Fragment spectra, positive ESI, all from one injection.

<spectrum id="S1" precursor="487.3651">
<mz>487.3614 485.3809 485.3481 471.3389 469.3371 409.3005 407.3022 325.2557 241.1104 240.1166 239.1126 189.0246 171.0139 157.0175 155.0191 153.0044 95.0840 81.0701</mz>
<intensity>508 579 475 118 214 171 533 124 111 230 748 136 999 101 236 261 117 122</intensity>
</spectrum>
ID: Low-mass fragments fit 81.0701 C6H9+. Retention time: 457 s.

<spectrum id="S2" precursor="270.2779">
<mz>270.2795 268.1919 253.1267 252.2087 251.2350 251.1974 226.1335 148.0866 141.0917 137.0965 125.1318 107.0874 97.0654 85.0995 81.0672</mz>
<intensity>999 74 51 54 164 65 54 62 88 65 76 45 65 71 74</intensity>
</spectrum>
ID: Tentative composition C17H36NO+. This scan alone may not settle the call. Retention time: 458 s.

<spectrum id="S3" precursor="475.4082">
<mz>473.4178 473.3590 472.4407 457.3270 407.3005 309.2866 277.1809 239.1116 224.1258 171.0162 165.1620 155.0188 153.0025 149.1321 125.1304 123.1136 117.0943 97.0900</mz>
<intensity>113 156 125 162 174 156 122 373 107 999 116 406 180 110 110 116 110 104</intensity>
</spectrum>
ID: Low-mass fragments fit 149.1321 C11H17+. Retention time: 458 s.

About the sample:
Mass spectrometer: maXis
Study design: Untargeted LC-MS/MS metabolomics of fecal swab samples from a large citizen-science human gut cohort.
Run type: blank
Dataset: AmericanGut3K dataset
